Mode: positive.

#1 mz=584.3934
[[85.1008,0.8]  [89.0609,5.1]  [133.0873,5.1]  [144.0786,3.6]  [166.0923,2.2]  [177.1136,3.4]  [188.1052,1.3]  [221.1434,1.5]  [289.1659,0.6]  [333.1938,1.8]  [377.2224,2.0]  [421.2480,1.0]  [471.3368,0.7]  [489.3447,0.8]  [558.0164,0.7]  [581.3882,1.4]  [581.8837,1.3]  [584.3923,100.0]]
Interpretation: Small ions: 89.0609 C4H9O2+, 85.1008 C6H13+. Often a marker: 89.0609 (polyethylene glycol unit); isomers are possible. Eluted at 8.5 min.

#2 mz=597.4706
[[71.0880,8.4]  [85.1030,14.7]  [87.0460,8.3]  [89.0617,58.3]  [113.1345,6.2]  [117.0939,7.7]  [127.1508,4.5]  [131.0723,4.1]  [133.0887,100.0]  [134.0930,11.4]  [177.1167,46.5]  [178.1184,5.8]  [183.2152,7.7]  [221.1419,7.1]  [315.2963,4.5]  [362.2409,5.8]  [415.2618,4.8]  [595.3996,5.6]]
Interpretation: Small ions: 89.0617 C4H9O2+, 87.0460 C4H7O2+, 85.1030 C6H13+. Often a marker: 89.0617 (polyethylene glycol unit); isomers are possible. Eluted at 7.4 min.

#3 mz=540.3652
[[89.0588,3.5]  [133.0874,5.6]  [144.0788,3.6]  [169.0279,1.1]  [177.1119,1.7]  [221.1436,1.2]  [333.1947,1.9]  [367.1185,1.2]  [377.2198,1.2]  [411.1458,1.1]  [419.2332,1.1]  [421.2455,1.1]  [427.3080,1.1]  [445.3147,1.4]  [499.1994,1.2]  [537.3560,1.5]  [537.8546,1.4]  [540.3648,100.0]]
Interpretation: Small ions: 89.0588 C4H9O2+. Often a marker: 89.0588 (polyethylene glycol unit); isomers are possible. Tentative formulas, best first: C26H55NO8P+ (65% of fragment height). Eluted at 8.5 min.

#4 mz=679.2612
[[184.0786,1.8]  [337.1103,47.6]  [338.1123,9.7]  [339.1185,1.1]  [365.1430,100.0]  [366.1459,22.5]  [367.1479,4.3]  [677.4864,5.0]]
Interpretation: Tentative formulas, best first: C33H43O15+ (89% of fragment height). Eluted at 8.1 min.

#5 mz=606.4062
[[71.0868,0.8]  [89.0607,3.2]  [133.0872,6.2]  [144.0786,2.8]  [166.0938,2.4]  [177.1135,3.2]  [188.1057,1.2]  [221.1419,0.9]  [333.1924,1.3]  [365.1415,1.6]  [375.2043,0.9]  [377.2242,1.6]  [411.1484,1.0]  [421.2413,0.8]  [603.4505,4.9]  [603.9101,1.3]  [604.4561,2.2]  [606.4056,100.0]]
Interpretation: Small ions: 89.0607 C4H9O2+, 71.0868 C5H11+. Often a marker: 89.0607 (polyethylene glycol unit); isomers are possible. Eluted at 8.5 min.

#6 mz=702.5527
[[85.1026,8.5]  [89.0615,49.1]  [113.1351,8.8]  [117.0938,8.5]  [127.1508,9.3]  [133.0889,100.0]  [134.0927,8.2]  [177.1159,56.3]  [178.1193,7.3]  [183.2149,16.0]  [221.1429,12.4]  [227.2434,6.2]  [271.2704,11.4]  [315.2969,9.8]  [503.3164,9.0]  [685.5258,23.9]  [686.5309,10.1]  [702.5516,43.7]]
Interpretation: Losses from the precursor: NH3 to 685.5258. Small ions: 89.0615 C4H9O2+, 85.1026 C6H13+. Often a marker: 89.0615 (polyethylene glycol unit); isomers are possible. Eluted at 7.4 min.

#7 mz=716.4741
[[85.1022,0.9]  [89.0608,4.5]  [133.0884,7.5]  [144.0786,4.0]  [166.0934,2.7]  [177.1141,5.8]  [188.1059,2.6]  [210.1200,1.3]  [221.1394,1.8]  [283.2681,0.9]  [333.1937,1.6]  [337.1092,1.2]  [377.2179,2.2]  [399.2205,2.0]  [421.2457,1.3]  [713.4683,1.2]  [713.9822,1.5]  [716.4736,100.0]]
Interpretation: Small ions: 89.0608 C4H9O2+, 85.1022 C6H13+. Often a marker: 89.0608 (polyethylene glycol unit); isomers are possible. Eluted at 8.3 min.

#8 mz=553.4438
[[71.0872,8.1](C5H11+)  [85.1031,24.4](C6H13+)  [87.0467,4.3]  [89.0615,80.2]  [111.1194,4.5]  [117.0934,5.9]  [127.1495,5.9](C9H19+)  [133.0891,100.0]  [134.0919,7.3]  [177.1157,36.2]  [183.2172,8.0]  [221.1445,7.4]  [239.1544,6.2](C16H19N2+)  [283.1801,5.7]  [318.2139,9.4]  [340.2278,8.2]  [371.2413,7.9](C15H35N2O8+)  [509.4156,7.0](C26H57N2O7+ (loss of C2H4O))]
Interpretation: Best ion formula, uncertain: C28H61N2O8+. Another ion of the same compound would help confirm this. Eluted at 7.4 min.

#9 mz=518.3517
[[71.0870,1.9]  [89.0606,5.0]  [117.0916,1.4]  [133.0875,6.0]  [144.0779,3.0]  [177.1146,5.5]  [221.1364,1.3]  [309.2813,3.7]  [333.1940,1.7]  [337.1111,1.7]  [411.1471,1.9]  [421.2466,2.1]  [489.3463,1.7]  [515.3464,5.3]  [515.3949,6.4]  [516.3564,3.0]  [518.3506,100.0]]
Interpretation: Small ions: 89.0606 C4H9O2+, 71.0870 C5H11+. Often a marker: 89.0606 (polyethylene glycol unit); isomers are possible. Eluted at 8.6 min.

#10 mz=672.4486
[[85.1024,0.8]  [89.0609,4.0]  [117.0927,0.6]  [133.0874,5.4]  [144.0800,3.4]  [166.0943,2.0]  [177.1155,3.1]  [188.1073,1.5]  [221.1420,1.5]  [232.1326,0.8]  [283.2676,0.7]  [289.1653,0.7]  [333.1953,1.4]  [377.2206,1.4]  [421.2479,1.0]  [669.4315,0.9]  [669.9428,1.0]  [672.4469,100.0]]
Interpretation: Small ions: 89.0609 C4H9O2+, 85.1024 C6H13+. Often a marker: 89.0609 (polyethylene glycol unit); isomers are possible. Eluted at 8.4 min.

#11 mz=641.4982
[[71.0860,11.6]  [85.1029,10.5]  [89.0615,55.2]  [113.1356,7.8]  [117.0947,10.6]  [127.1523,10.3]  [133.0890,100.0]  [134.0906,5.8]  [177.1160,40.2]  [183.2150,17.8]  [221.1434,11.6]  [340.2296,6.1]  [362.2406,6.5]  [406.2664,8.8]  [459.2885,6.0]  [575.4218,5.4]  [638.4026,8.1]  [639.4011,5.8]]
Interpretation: Small ions: 89.0615 C4H9O2+, 85.1029 C6H13+, 71.0860 C5H11+. Often a marker: 89.0615 (polyethylene glycol unit); isomers are possible. Eluted at 7.4 min.

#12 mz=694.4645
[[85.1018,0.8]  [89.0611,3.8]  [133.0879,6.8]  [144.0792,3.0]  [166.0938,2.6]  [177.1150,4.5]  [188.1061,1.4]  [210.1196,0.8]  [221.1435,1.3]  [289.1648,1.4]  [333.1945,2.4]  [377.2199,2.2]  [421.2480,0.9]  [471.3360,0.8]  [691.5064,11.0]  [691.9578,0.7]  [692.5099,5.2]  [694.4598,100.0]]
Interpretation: Small ions: 89.0611 C4H9O2+, 85.1018 C6H13+. Often a marker: 89.0611 (polyethylene glycol unit); isomers are possible. Eluted at 8.4 min.

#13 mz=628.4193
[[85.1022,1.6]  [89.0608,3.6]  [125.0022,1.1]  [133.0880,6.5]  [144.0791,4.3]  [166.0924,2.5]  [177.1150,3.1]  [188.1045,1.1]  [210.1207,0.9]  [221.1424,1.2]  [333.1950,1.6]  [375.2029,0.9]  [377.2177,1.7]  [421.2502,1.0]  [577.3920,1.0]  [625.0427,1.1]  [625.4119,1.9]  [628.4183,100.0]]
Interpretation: Small ions: 89.0608 C4H9O2+, 85.1022 C6H13+. Often a marker: 89.0608 (polyethylene glycol unit); isomers are possible. Eluted at 8.5 min.

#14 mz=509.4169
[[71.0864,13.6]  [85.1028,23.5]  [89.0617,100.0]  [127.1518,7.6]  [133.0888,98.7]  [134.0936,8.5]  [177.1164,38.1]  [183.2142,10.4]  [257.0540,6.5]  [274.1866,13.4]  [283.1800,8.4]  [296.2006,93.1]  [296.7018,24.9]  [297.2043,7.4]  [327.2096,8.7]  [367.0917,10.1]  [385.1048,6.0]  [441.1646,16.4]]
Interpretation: Small ions: 89.0617 C4H9O2+, 85.1028 C6H13+, 71.0864 C5H11+. Often a marker: 89.0617 (polyethylene glycol unit); isomers are possible. Eluted at 7.5 min.

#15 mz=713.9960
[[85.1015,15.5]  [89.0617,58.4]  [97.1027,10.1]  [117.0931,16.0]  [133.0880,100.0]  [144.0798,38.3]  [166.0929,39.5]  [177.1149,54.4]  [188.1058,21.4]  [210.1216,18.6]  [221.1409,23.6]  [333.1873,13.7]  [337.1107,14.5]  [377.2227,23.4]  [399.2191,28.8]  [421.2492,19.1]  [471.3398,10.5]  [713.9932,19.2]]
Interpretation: Small ions: 97.1027 C7H13+, 89.0617 C4H9O2+, 85.1015 C6H13+. Often a marker: 89.0617 (polyethylene glycol unit); isomers are possible. Eluted at 8.3 min.

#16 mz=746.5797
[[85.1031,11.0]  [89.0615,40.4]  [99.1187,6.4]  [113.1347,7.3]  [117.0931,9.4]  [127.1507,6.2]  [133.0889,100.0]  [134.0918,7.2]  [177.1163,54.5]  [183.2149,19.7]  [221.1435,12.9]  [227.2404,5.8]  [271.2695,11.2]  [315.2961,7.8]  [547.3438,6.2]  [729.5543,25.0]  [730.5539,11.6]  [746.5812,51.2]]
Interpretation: Losses from the precursor: NH3 to 729.5543. Small ions: 99.1187 C7H15+, 89.0615 C4H9O2+, 85.1031 C6H13+. Often a marker: 89.0615 (polyethylene glycol unit); isomers are possible. Eluted at 7.4 min.

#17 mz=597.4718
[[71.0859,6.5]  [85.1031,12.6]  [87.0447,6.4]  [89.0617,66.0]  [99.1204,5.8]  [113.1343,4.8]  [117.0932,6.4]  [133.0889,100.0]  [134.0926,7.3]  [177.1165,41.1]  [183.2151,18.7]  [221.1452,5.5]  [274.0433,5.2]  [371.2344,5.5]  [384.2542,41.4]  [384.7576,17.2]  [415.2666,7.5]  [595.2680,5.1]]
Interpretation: Small ions: 89.0617 C4H9O2+, 87.0447 C4H7O2+, 85.1031 C6H13+, 71.0859 C5H11+. Often a marker: 89.0617 (polyethylene glycol unit); isomers are possible. Eluted at 7.5 min.

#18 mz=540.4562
[[89.0610,100.0]  [95.0867,23.8](C7H11+)  [117.0934,43.0]  [133.0889,97.3]  [177.1140,70.4]  [327.2101,37.2]  [337.1079,31.1]  [340.3305,35.1]  [523.4334,27.4](C32H59O5+ (loss of NH3))  [537.3503,23.5]]
Interpretation: Best ion formula, uncertain: C32H62NO5+. This scan alone may not settle the call. Eluted at 7.9 min.

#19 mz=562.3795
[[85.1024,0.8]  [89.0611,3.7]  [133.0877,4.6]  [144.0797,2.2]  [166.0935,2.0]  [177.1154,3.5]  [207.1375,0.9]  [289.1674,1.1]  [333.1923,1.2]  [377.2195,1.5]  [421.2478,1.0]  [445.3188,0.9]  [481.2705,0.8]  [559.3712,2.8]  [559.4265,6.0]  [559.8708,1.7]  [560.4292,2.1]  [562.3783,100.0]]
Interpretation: Small ions: 89.0611 C4H9O2+, 85.1024 C6H13+. Often a marker: 89.0611 (polyethylene glycol unit); isomers are possible. Eluted at 8.5 min.

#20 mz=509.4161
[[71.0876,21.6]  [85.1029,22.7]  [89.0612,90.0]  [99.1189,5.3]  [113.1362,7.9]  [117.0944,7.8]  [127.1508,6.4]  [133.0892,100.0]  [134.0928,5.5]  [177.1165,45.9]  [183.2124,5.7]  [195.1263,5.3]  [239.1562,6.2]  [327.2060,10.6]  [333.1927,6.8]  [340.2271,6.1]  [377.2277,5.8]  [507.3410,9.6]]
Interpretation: Small ions: 89.0612 C4H9O2+, 85.1029 C6H13+. Often a marker: 89.0612 (polyethylene glycol unit); isomers are possible. Eluted at 7.4 min.

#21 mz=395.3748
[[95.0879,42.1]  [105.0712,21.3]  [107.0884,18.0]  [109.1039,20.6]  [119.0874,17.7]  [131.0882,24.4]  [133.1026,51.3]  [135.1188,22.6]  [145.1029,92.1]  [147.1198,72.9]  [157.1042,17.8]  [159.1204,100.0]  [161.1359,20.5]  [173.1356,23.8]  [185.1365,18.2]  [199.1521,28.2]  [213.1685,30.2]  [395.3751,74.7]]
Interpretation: Small ions: 135.1188 C10H15+. Eluted at 7.8 min.

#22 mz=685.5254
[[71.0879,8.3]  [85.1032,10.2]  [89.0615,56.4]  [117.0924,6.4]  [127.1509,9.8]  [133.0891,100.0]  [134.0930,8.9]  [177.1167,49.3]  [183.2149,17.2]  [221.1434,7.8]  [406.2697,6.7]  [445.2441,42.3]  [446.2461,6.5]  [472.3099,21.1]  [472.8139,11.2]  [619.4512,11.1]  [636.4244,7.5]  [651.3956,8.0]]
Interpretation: Small ions: 89.0615 C4H9O2+, 85.1032 C6H13+. Often a marker: 89.0615 (polyethylene glycol unit); isomers are possible. Eluted at 7.5 min.

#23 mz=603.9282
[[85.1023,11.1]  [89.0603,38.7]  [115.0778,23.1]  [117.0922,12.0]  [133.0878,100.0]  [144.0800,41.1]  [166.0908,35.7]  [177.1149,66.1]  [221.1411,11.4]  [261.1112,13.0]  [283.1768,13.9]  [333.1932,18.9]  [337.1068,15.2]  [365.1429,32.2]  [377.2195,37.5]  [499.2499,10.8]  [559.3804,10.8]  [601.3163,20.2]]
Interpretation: Small ions: 89.0603 C4H9O2+, 85.1023 C6H13+. Often a marker: 89.0603 (polyethylene glycol unit); isomers are possible. Eluted at 8.5 min.

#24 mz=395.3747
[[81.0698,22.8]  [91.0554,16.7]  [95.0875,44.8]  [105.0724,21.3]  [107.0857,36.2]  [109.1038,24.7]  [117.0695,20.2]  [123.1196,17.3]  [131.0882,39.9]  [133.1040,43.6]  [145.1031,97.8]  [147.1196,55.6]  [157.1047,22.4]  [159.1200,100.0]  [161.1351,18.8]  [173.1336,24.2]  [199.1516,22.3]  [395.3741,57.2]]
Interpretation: Small ions: 95.0875 C7H11+. Eluted at 7.8 min.

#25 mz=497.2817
[[89.0620,5.1]  [105.0352,4.4](C7H5O+)  [269.1408,5.2]  [329.0914,7.1](C16H19NaO4P+)  [385.1572,15.6](C20H27NaO4P+)  [441.2157,51.7](C24H35NaO4P+ (loss of C4H8))  [442.2238,10.4]  [494.5736,12.0]  [495.3646,6.6]  [497.2804,100.0](C28H43NaO4P+ precursor)]
Interpretation: Tentatively bis(2,4-ditert-butylphenyl) hydrogen phosphate, CC(C)(C)c1ccc(OP(=O)(O)Oc2ccc(C(C)(C)C)cc2C(C)(C)C)c(C(C)(C)C)c1 (C28H43O4P, [M+Na]+). Class: Organic phosphoric acids and derivatives. Another ion of the same compound would help confirm this. Eluted at 8.2 min.

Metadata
Sample origin: Homo sapiens
Instrument: maXis
Preparation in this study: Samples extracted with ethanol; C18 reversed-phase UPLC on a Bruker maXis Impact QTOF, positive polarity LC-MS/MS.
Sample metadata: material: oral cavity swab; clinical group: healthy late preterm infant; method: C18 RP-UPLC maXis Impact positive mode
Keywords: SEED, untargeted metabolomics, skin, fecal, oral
